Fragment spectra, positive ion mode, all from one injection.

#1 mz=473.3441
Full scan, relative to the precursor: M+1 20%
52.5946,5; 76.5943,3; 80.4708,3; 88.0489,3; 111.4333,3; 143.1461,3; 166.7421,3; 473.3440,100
Composition C24H50NaO7+; not identified further. This ion alone may not settle the call. RT 0.9 min. Energy setting: 50.

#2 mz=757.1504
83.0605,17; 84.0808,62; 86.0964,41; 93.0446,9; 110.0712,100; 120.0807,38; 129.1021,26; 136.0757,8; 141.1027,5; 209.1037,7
Fragments with one fitting formula: 136.0757 C8H10NO+, 129.1021 C6H13N2O+, 120.0807 C8H10N+, 110.0712 C5H8N3+, 93.0446 C5H5N2+, 86.0964 C5H12N+, 84.0808 C5H10N+, 83.0605 C4H7N2+. Possible markers: 120.0807 (phenylalanine immonium), 110.0712 (histidine immonium), 86.0964 (leucine or isoleucine immonium). Tentative formulas, best first: C29H35N4O16P2+, score 0.41. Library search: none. The spectrum may be mixed. RT 1.0 min. Energy setting: 50.

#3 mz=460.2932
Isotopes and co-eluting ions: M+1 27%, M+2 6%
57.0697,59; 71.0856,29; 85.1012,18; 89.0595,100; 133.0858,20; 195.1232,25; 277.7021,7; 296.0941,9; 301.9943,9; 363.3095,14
Tentatively CCCCCCCCCCCCOCCOCCOCCOCCOS(=O)(=O)O or a related isomer (C20H42O8S, [M+NH4]+). Class: Organic sulfuric acids and derivatives. RT 0.9 min. Energy setting: 50.
Structure candidates for C20H42O8S [M+NH4]+, most likely first: CCCCCCCCCCCCOCCOCCOCCOCCOS(=O)(=O)O 0.67; not listed 0.33
Annotated peaks: 57.0697 C4H9+; 71.0856 C5H11+; 85.1012 C6H13+; 89.0595 C4H9O2+; 133.0858 C6H13O3+; 195.1232 C8H19O5+; 363.3095 C20H43O5+

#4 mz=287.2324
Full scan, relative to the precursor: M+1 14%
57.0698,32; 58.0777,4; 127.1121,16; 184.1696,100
Tentatively carboxymethyl-dimethyl-[3-(octanoylamino)propyl]azanium, CCCCCCCC(=O)NCCC[N+](C)(C)CC(=O)[O-] or a related isomer (C15H30N2O3, [M+H]+). Class: Carboxylic acids and derivatives. RT 1.0 min. Energy setting: 50.
Structure candidates for C15H30N2O3 [M+H]+, most likely first: carboxymethyl-dimethyl-[3-(octanoylamino)propyl]azanium, CCCCCCCC(=O)NCCC[N+](C)(C)CC(=O)[O-] 0.42; not listed 0.58
Annotated peaks: 57.0698 C4H9+; 127.1121 C8H15O+; 184.1696 C11H22NO+

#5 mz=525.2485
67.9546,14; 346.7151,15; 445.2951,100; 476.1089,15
Tentative composition C22H46KO9S+. This ion alone may not settle the call. The spectrum may be mixed. RT 0.9 min. Energy setting: 50.

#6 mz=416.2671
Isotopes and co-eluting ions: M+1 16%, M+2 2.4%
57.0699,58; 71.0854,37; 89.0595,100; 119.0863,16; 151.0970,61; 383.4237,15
Tentatively 2-[2-(2-dodecoxyethoxy)ethoxy]ethyl hydrogen sulfate, CCCCCCCCCCCCOCCOCCOCCOS(=O)(=O)O or a related isomer (C18H38O7S, [M+NH4]+). Class: Organic sulfuric acids and derivatives. RT 0.9 min. Energy setting: 50.
Structure candidates for C18H38O7S [M+NH4]+, most likely first: 2-[2-(2-dodecoxyethoxy)ethoxy]ethyl hydrogen sulfate, CCCCCCCCCCCCOCCOCCOCCOS(=O)(=O)O 0.63; not listed 0.37
Annotated peaks: 57.0699 C4H9+; 71.0854 C5H11+; 89.0595 C4H9O2+; 119.0863 C9H11+; 151.0970 C6H15O4+

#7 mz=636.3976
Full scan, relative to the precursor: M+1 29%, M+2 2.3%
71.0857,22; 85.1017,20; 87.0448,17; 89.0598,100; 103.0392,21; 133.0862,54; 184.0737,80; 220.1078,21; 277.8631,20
Fragments with one fitting formula: 133.0862 C6H13O3+, 103.0392 C4H7O3+, 89.0598 C4H9O2+, 71.0857 C5H11+. Possible markers: 133.0862 (polyethylene glycol unit), 89.0598 (polyethylene glycol unit). No formula scored well. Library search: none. RT 0.9 min. Energy setting: 50.

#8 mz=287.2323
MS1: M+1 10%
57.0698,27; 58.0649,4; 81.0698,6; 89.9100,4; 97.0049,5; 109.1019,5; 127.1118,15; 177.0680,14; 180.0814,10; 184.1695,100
Tentatively carboxymethyl-dimethyl-[3-(octanoylamino)propyl]azanium, CCCCCCCC(=O)NCCC[N+](C)(C)CC(=O)[O-] or a related isomer (C15H30N2O3, [M+H]+). RT 1.6 min. Energy setting: 50.
Structure candidates for C15H30N2O3 [M+H]+, most likely first: carboxymethyl-dimethyl-[3-(octanoylamino)propyl]azanium, CCCCCCCC(=O)NCCC[N+](C)(C)CC(=O)[O-] 0.41; not listed 0.59
Annotated peaks: 57.0698 C4H9+; 58.0649 C3H8N+; 81.0698 C6H9+; 109.1019 C8H13+; 127.1118 C8H15O+; 184.1695 C11H22NO+

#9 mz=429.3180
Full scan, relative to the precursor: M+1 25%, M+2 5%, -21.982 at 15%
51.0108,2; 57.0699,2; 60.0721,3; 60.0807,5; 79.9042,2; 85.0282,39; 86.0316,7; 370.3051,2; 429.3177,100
Tentatively Laureth-5, CCCCCCCCCCCCOCCOCCOCCOCCOCCO or a related isomer (C22H46O6, [M+Na]+). This ion alone may not settle the call. RT 0.9 min. Energy setting: 50.
Annotated peaks: 57.0699 C4H9+; 85.0282 C4H5O2+; 429.3177 C22H46NaO6+ (precursor)

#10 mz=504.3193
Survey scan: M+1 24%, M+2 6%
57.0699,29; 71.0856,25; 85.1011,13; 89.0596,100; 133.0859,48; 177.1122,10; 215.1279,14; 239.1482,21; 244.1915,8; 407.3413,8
Tentatively C12-alkyl-5-ethoxy-sulfate, CCCCCCCCCCCCOCCOCCOCCOCCOCCOS(=O)(=O)O or a related isomer (C22H46O9S, [M+NH4]+). RT 0.9 min. Energy setting: 50.
Structure candidates for C22H46O9S [M+NH4]+, most likely first: C12-alkyl-5-ethoxy-sulfate, CCCCCCCCCCCCOCCOCCOCCOCCOCCOS(=O)(=O)O 0.67; not listed 0.33
Annotated peaks: 57.0699 C4H9+; 71.0856 C5H11+; 85.1011 C6H13+; 89.0596 C4H9O2+; 133.0859 C6H13O3+; 177.1122 C8H17O4+; 215.1279 C11H19O4+; 239.1482 C10H23O6+

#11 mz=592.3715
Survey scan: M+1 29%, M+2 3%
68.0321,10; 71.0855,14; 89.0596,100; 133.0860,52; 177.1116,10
[M+NH4]+ of C26H54O11S; probably CCCCCCCCCCCCOCCOCCOCCOCCOCCOCCOCCOS(=O)(=O)O or a near isomer. RT 0.9 min. Energy setting: 50.
Structure candidates for C26H54O11S [M+NH4]+, most likely first: CCCCCCCCCCCCOCCOCCOCCOCCOCCOCCOCCOS(=O)(=O)O 0.77; not listed 0.23
Annotated peaks: 71.0855 C5H11+; 89.0596 C4H9O2+; 133.0860 C6H13O3+; 177.1116 C8H17O4+

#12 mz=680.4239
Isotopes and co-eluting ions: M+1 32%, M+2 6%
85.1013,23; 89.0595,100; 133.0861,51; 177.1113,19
[M+NH4]+ of C30H62O13S; probably CCCCCCCCCCCCOCCOCCOCCOCCOCCOCCOCCOCCOCCOS(=O)(=O)O or a near isomer. RT 0.9 min. Energy setting: 50.
Structure candidates for C30H62O13S [M+NH4]+, most likely first: CCCCCCCCCCCCOCCOCCOCCOCCOCCOCCOCCOCCOCCOS(=O)(=O)O 0.77; not listed 0.23
Annotated peaks: 85.1013 C6H13+; 89.0595 C4H9O2+; 133.0861 C6H13O3+; 177.1113 C8H17O4+

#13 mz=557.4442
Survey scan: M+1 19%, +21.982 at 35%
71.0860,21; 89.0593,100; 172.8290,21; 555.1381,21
C28H62NO9+; most likely C28H58O9 as [M+NH4]+. No structure assigned. Class: Organooxygen compounds. What was isolated is the M+1 isotope of that ion. RT 0.8 min. Energy setting: 50.

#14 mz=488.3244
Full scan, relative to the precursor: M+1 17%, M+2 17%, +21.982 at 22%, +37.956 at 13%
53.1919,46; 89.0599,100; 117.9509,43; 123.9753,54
Composition C22H50NO8S+; not identified further. This scan alone may not settle the call. Some main peaks are unassigned, so the spectrum may be mixed. RT 0.9 min. Energy setting: 50.

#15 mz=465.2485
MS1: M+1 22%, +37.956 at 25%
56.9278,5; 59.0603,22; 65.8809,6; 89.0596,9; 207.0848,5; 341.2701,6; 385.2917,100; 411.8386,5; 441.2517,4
Tentatively CCCCCCCCCCCCOCCOCCOCCOCCOS(=O)(=O)O or a related isomer (C20H42O8S, [M+Na]+). Class: Organic sulfuric acids and derivatives. This ion alone may not settle the call. RT 0.9 min. Energy setting: 50.
Annotated peaks: 89.0596 C4H9O2+; 385.2917 C20H42NaO5+; 441.2517 C20H41O8S+

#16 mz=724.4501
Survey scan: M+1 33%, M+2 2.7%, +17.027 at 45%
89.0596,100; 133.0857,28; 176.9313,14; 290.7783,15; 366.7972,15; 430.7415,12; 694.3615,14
Fragments with one fitting formula: 133.0857 C6H13O3+, 89.0596 C4H9O2+. Possible markers: 133.0857 (polyethylene glycol unit), 89.0596 (polyethylene glycol unit). No formula scored well. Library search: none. RT 0.9 min. Energy setting: 50.

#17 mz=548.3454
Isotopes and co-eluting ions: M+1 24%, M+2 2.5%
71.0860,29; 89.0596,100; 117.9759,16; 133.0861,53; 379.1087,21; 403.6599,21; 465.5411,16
Fragments with one fitting formula: 133.0861 C6H13O3+, 89.0596 C4H9O2+. Possible markers: 133.0861 (polyethylene glycol unit), 89.0596 (polyethylene glycol unit). No formula scored well. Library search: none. RT 0.9 min. Energy setting: 50.

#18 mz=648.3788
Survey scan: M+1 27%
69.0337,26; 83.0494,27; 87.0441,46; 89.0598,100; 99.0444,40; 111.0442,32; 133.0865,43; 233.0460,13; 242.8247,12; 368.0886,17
C28H58NO15+; most likely C28H54O15 as [M+NH4]+. No structure assigned. RT 1.0 min. Energy setting: 50.
Annotated peaks: 69.0337 C4H5O+; 83.0494 C5H7O+; 87.0441 C4H7O2+; 89.0598 C4H9O2+; 99.0444 C5H7O2+; 111.0442 C6H7O2+; 133.0865 C6H13O3+

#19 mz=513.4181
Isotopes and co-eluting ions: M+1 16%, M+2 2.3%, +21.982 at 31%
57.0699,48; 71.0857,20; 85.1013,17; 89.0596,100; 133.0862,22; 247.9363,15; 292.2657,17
Tentative composition C26H58NO8+. What was isolated is the M+1 isotope of that ion. RT 0.8 min. Energy setting: 50.

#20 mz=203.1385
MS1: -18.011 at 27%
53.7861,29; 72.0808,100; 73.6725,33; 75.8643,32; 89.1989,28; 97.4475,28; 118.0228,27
Composition C9H19N2O3+; not identified further. This scan alone may not settle the call. Some main peaks are unassigned, so the spectrum may be mixed. RT 2.0 min. Energy setting: 50.

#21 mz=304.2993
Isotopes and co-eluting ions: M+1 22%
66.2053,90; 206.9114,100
Composition C21H38N+; not identified further. This scan alone may not settle the call. Some main peaks are unassigned, so the spectrum may be mixed. RT 0.0 min. Energy setting: 50.

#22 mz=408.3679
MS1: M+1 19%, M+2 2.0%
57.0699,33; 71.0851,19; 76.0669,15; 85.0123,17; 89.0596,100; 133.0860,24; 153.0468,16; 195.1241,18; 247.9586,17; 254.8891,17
Tentatively 2-[2-[2-(2-tetradecoxyethoxy)ethoxy]ethoxy]ethanol, CCCCCCCCCCCCCCOCCOCCOCCOCCO or a related isomer (C22H46O5, [M+NH4]+). Class: Organooxygen compounds. RT 0.9 min. Energy setting: 50.
Structure candidates for C22H46O5 [M+NH4]+, most likely first: 2-[2-[2-(2-tetradecoxyethoxy)ethoxy]ethoxy]ethanol, CCCCCCCCCCCCCCOCCOCCOCCOCCO 0.61; not listed 0.39
Annotated peaks: 57.0699 C4H9+; 71.0851 C5H11+

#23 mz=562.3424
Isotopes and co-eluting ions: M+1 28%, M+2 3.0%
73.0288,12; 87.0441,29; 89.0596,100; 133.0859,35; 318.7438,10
Reads as multiply charged ion. This ion alone may not settle the call. RT 1.0 min. Energy setting: 50.

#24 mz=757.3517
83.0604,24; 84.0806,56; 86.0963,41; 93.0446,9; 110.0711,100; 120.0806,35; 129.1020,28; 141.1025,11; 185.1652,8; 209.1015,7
Fragments with one fitting formula: 141.1025 C7H13N2O+, 129.1020 C6H13N2O+, 120.0806 C8H10N+, 110.0711 C5H8N3+, 93.0446 C5H5N2+, 86.0963 C5H12N+, 84.0806 C5H10N+, 83.0604 C4H7N2+. Possible markers: 120.0806 (phenylalanine immonium), 110.0711 (histidine immonium), 86.0963 (leucine or isoleucine immonium). No formula scored well. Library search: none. The spectrum may be mixed. RT 1.0 min. Energy setting: 50.

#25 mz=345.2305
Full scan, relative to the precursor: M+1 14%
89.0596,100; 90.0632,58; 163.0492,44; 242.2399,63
Composition C14H34NO8+; not identified further. What was isolated is the M+1 isotope of that ion. RT 1.0 min. Energy setting: 50.

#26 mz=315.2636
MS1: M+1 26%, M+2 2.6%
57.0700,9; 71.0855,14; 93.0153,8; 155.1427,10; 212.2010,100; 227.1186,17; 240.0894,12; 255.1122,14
Tentatively 2-[3-(decanoylamino)propyl-dimethylazaniumyl]acetate, CCCCCCCCCC(=O)NCCC[N+](C)(C)CC(=O)[O-] (C17H34N2O3, [M+H]+). Class: Carboxylic acids and derivatives. RT 1.0 min. Energy setting: 50.
Structure candidates for C17H34N2O3 [M+H]+, most likely first: 2-[3-(decanoylamino)propyl-dimethylazaniumyl]acetate, CCCCCCCCCC(=O)NCCC[N+](C)(C)CC(=O)[O-] 0.63; not listed 0.37
Annotated peaks: 57.0700 C4H9+; 71.0855 C5H11+; 155.1427 C10H19O+; 212.2010 C13H26NO+

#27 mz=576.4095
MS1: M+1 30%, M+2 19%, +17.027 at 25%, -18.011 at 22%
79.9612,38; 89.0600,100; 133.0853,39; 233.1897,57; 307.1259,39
Tentative composition C30H58NO9+. RT 0.8 min. Energy setting: 50.
Annotated peaks: 89.0600 C4H9O2+; 133.0853 C6H13O3+; 233.1897 C16H25O+

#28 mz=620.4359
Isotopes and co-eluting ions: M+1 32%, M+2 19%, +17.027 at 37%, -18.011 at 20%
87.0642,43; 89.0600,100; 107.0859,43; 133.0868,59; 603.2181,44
Tentative composition C32H62NO10+. RT 0.8 min. Energy setting: 50.

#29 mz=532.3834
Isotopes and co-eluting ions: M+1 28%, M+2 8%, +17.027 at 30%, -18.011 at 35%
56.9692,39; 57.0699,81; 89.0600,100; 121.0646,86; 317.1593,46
C28H54NO8+; most likely C28H50O8 as [M+NH4]+. No structure assigned. RT 0.8 min. Energy setting: 50.
Structure candidates for C28H50O8 [M+NH4]+, most likely first: CC(C)(C)CC(C)(C)c1ccc(OCCOCCOCCOCCOCCOCCOCCO)cc1 0.48; not listed 0.52
Annotated peaks: 57.0699 C4H9+; 121.0646 C8H9O+; 317.1593 C15H25O7+

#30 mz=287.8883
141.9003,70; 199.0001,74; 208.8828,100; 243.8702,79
Reads as inorganic or metal-containing ion. RT 0.1 min. Energy setting: 50.

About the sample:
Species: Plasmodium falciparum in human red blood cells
Instrument: Thermo Orbitrap Exploris 240
This injection: health: infected; material: red blood cells; treatment: vehicle (DMSO); time: 8 h; strain: PfD7-GFP; chromatography: HILIC; Atlantis Premier BEH Z-HILIC (100 x 2.1mm, 1.7um)
Title: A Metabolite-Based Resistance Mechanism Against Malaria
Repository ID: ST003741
